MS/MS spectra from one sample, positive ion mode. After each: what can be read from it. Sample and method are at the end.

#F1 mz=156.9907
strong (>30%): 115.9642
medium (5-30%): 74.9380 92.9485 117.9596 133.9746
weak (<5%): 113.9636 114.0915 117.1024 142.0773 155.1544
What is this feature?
Likely inorganic or metal-containing ion. (p = 0.80). Elutes at 3434 s.

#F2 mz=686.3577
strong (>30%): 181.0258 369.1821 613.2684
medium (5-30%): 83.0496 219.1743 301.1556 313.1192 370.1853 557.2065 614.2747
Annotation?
Fragments with one fitting formula: 83.0496 C5H7O+. Elutes at 3434 s.

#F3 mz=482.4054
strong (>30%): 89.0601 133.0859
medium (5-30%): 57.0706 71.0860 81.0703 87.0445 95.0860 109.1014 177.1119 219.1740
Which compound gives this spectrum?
Likely formula C25H52O7 ([M+NH4]+, ion C25H56NO7+). Likely class: Organooxygen compounds. (p = 0.88). Elutes at 3434 s.
Structure candidates for C25H52O7 [M+NH4]+, most likely first: CCCCCCCCCCCCCOCCOCCOCCOCCOCCOCCO: 0.21; CCCCCCCCCCCC(C)OCCOCCOCCOCCOCCOCCO (in silico): 0.12; CC(C)CCCCCCCCCCOCCOCCOCCOCCOCCOCCO: 0.03; something else: 0.64
Fragment ions: 57.0706 C4H9+; 71.0860 C5H11+; 81.0703 C6H9+; 87.0445 C4H7O2+; 95.0860 C7H11+; 109.1014 C8H13+; 219.1740 C15H23O+

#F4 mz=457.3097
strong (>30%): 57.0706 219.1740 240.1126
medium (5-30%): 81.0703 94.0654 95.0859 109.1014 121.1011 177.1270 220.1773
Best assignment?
Fragments with one fitting formula: 121.1011 C9H13+, 109.1014 C8H13+, 95.0859 C7H11+, 94.0654 C6H8N+, 81.0703 C6H9+. Elutes at 3436 s.

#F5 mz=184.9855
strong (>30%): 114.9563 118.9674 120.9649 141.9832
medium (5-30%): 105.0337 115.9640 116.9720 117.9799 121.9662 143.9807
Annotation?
Likely inorganic or metal-containing ion. (p = 0.80). Elutes at 3436 s.

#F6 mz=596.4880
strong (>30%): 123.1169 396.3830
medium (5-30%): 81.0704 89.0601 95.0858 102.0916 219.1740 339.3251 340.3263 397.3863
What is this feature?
Likely formula C35H65NO6 ([M+H]+, ion C35H66NO6+). Likely class: Fatty Acyls. (p = 0.77). Elutes at 3436 s.
Structure candidates for C35H65NO6 [M+H]+, most likely first: CCCCCCCCCCCCCCCCCCCC(=O)OCCN1C(C)(C)CC(OC(=O)CCC(=O)O)CC1(C)C (in silico): 0.15; something else: 0.85
Fragment ions: 81.0704 C6H9+; 95.0858 C7H11+; 102.0916 C5H12NO+; 123.1169 C9H15+; 219.1740 C15H23O+; 339.3251 C22H43O2+; 396.3830 C25H50NO2+

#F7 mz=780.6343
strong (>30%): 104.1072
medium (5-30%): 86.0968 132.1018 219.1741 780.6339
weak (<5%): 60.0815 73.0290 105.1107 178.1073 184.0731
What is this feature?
Tentative composition C46H86NO8+. Elutes at 3438 s.
Fragment ions: 86.0968 C5H12N+; 104.1072 C5H14NO+; 132.1018 C6H14NO2+; 178.1073 C7H16NO4+; 219.1741 C15H23O+; 780.6339 C46H86NO8+ (precursor)

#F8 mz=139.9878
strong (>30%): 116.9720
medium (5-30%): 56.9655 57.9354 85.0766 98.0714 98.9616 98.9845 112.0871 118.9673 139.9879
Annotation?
Likely inorganic or metal-containing ion. (p = 0.80). Elutes at 3438 s.

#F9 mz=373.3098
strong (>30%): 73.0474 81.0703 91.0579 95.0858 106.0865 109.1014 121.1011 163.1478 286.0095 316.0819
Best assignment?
Likely formula C25H40O2 ([M+H]+, ion C25H41O2+). (p = 0.79). Elutes at 3439 s.
Fragment ions: 81.0703 C6H9+; 95.0858 C7H11+; 109.1014 C8H13+; 121.1011 C9H13+; 163.1478 C12H19+

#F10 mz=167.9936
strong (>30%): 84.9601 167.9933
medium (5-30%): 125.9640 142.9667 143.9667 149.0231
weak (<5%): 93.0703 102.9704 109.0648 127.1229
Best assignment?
Unassigned. Elutes at 3439 s.

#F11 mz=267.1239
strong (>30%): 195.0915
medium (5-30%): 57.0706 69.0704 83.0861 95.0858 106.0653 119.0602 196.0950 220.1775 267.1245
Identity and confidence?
Tentative formulas, best first: C15H15N4O+ 0.65. Top candidate: [M+H]+ of C15H14N4O. Assuming C15H15N4O+: assigned ions: 195.0915 C13H11N2+, 119.0602 C7H7N2+, 106.0653 C7H8N+, 95.0858 C7H11+, 69.0704 C5H9+, 57.0706 C4H9+. Elutes at 3440 s.

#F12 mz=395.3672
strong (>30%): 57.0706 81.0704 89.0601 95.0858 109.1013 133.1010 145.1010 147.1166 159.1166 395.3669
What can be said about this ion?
Likely formula C29H50O2 ([M+H-2H2O]+, ion C29H47+). Likely class: Steroids and steroid derivatives. (p = 0.85). Elutes at 3441 s.
Fragment ions: 57.0706 C4H9+; 81.0704 C6H9+; 95.0858 C7H11+; 109.1013 C8H13+; 133.1010 C10H13+; 145.1010 C11H13+; 147.1166 C11H15+; 159.1166 C12H15+; 395.3669 C29H47+ (precursor)

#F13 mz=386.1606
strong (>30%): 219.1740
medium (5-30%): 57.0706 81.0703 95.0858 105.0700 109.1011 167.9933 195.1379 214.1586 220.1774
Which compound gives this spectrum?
Tentatively CC(C)(C)c1cc(Cn2c(=S)sc3ccccc32)cc(C(C)(C)C)c1O or a related isomer (C22H27NOS2, [M+H]+). Likely class: Benzothiazoles. (p = 0.50). Elutes at 3441 s.
Structure candidates for C22H27NOS2 [M+H]+, most likely first: CC(C)(C)c1cc(Cn2c(=S)sc3ccccc32)cc(C(C)(C)C)c1O: 0.20; CC(C)(C)c1cc(CSc2nc3ccccc3s2)cc(C(C)(C)C)c1O: 0.06; CCC(C)c1cc(Cn2c(=S)sc3ccccc32)cc(C(C)CC)c1O: 0.05; something else: 0.69
Fragment ions: 57.0706 C4H9+; 81.0703 C6H9+; 95.0858 C7H11+; 105.0700 C8H9+; 109.1011 C8H13+; 167.9933 C7H6NS2+; 214.1586 C15H20N+; 219.1740 C15H23O+

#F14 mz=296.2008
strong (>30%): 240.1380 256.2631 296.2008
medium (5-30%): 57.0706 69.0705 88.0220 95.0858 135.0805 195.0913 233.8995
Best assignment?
Precursor loses C4H8 to 240.1380. Fragments with one fitting formula: 135.0805 C9H11O+, 95.0858 C7H11+. Elutes at 3442 s.

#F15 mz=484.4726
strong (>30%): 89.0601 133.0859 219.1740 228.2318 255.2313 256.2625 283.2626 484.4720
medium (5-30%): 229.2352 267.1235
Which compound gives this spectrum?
Tentative composition C30H62NO3+. (p = 0.84). Elutes at 3443 s.
Fragment ions: 219.1740 C15H23O+; 228.2318 C14H30NO+; 255.2313 C16H31O2+; 283.2626 C18H35O2+; 484.4720 C30H62NO3+ (precursor)

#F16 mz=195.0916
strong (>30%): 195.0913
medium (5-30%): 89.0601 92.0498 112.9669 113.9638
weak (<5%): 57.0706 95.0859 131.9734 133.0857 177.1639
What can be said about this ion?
Tentative composition C13H11N2+. May be an in-source fragment. Elutes at 3444 s.

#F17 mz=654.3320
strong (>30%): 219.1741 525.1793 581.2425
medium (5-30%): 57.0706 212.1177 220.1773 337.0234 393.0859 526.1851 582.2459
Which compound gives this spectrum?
Tentative composition C42H44N3O4+. (p = 0.58). Elutes at 3444 s.
Fragment ions: 57.0706 C4H9+; 212.1177 C13H14N3+; 219.1741 C15H23O+; 581.2425 C38H33N2O4+

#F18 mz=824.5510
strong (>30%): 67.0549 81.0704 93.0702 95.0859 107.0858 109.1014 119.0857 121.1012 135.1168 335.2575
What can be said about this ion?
Fragments with one fitting formula: 135.1168 C10H15+, 121.1012 C9H13+, 119.0857 C9H11+, 109.1014 C8H13+, 107.0858 C8H11+, 95.0859 C7H11+, 93.0702 C7H9+, 81.0704 C6H9+. Elutes at 3444 s.

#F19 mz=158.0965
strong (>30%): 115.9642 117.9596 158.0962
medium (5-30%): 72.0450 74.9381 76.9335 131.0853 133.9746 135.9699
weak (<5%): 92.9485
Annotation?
Tentative composition C11H12N+. This spectrum alone may not be enough to confirm it. Elutes at 3445 s.

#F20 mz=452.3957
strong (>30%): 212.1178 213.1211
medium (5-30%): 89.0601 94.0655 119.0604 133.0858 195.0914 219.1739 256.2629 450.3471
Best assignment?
Fragments with one fitting formula: 133.0858 C6H13O3+, 119.0604 C7H7N2+, 94.0655 C6H8N+, 89.0601 C4H9O2+. Elutes at 3446 s.

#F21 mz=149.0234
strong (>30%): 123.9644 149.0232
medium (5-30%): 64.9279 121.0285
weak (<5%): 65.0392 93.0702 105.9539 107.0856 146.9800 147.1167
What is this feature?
Tentative composition C8H5O3+. Elutes at 3446 s.

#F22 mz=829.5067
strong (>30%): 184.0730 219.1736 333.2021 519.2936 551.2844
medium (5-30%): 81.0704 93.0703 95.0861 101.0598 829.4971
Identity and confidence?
Fragments with one fitting formula: 101.0598 C5H9O2+, 95.0861 C7H11+, 93.0703 C7H9+, 81.0704 C6H9+. Elutes at 3447 s.

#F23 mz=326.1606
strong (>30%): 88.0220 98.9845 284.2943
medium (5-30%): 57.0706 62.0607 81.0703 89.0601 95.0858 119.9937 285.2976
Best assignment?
Likely formula C17H27NOS2 ([M+H]+, ion C17H28NOS2+). (p = 0.87). Elutes at 3447 s.
Structure candidates for C17H27NOS2 [M+H]+, most likely first: CN(C)C(=S)Sc1cc(C(C)(C)C)c(O)c(C(C)(C)C)c1: 0.58; something else: 0.42
Fragment ions: 57.0706 C4H9+; 62.0607 C2H8NO+; 81.0703 C6H9+; 88.0220 C3H6NS+; 95.0858 C7H11+; 119.9937 C3H6NS2+

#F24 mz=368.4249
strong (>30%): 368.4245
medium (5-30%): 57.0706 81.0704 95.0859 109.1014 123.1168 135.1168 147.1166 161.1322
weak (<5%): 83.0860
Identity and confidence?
Tentative composition C25H54N+. Elutes at 3447 s.

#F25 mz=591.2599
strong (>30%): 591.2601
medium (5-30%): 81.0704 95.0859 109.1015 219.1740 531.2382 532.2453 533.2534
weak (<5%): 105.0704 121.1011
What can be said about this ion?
Tentative formulas, best first: C34H39O9+ 0.22. Fragments with one fitting formula: 121.1011 C9H13+, 109.1015 C8H13+, 105.0704 C8H9+, 95.0859 C7H11+, 81.0704 C6H9+. Elutes at 3447 s.

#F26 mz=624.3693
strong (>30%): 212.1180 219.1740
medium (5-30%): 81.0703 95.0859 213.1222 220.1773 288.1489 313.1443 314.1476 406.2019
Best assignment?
Fragments with one fitting formula: 95.0859 C7H11+, 81.0703 C6H9+. Elutes at 3447 s.

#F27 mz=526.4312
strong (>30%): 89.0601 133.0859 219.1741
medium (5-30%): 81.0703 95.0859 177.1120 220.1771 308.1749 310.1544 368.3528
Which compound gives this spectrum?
Tentative composition C27H60NO8+. This spectrum alone may not be enough to confirm it. (p = 0.81). Elutes at 3448 s.
Structure candidates for C27H56O8 [M+NH4]+, most likely first: CCCCCCCCCCCCCOCCOCCOCCOCCOCCOCCOCCO: 0.13; CC(C)CCCCCCCCCCOCCOCCOCCOCCOCCOCCOCCO: 0.10; something else: 0.77
Fragment ions: 81.0703 C6H9+; 95.0859 C7H11+; 219.1741 C15H23O+

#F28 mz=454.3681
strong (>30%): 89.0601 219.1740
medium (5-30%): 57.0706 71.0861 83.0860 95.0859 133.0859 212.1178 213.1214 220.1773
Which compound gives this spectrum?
Tentative composition C30H48NO2+. (p = 0.51). Elutes at 3448 s.
Fragment ions: 57.0706 C4H9+; 71.0861 C5H11+; 83.0860 C6H11+; 95.0859 C7H11+; 219.1740 C15H23O+

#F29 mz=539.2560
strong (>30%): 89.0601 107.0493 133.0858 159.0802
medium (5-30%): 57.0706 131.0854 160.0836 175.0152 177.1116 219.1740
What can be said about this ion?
Fragments with one fitting formula: 159.0802 C11H11O+, 133.0858 C6H13O3+, 131.0854 C10H11+, 107.0493 C7H7O+, 89.0601 C4H9O2+. Elutes at 3449 s.

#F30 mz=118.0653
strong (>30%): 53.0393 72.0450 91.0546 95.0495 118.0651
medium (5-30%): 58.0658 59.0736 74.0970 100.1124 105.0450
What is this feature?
The ion is C8H8N+. Elutes at 3451 s.

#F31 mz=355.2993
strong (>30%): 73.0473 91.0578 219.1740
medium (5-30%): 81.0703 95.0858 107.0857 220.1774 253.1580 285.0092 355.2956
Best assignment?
Likely formula C25H38O ([M+H]+, ion C25H39O+). (p = 0.77). Elutes at 3451 s.
Fragment ions: 81.0703 C6H9+; 95.0858 C7H11+; 107.0857 C8H11+; 219.1740 C15H23O+

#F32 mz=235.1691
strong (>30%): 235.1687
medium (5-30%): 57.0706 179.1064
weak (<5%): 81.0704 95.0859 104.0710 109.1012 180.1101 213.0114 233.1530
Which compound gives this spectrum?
Tentatively 3,5-Ditert-butyl-4-hydroxybenzaldehyde, CC(C)(C)c1cc(C=O)cc(C(C)(C)C)c1O or a related isomer (C15H22O2, [M+H]+). (p = 0.56). Elutes at 3452 s.
Structure candidates for C15H22O2 [M+H]+, most likely first: 3,5-Ditert-butyl-4-hydroxybenzaldehyde, CC(C)(C)c1cc(C=O)cc(C(C)(C)C)c1O: 0.42; 3,5-Di-tert-butylsalicylaldehyde, CC(C)(C)c1cc(C=O)c(O)c(C(C)(C)C)c1: 0.06; something else: 0.52
Fragment ions: 57.0706 C4H9+; 81.0704 C6H9+; 95.0859 C7H11+; 109.1012 C8H13+; 179.1064 C11H15O2+; 235.1687 C15H23O2+ (precursor)

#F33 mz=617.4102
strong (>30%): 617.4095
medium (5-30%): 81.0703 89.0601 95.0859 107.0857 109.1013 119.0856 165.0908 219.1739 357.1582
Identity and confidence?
Fragments with one fitting formula: 119.0856 C9H11+, 109.1013 C8H13+, 107.0857 C8H11+, 95.0859 C7H11+, 89.0601 C4H9O2+, 81.0703 C6H9+. Elutes at 3454 s.

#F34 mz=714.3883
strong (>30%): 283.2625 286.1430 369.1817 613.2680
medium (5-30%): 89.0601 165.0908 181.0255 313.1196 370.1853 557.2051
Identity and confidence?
Fragments with one fitting formula: 89.0601 C4H9O2+. Elutes at 3454 s.

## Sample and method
Organism or sample type: Nelumbo nucifera
Mass spectrometer: Q Exactive
Study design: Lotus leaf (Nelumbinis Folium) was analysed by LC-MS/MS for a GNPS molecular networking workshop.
Method: Q Exactive
Material: leaf
Project: Workshop molecular network
Repository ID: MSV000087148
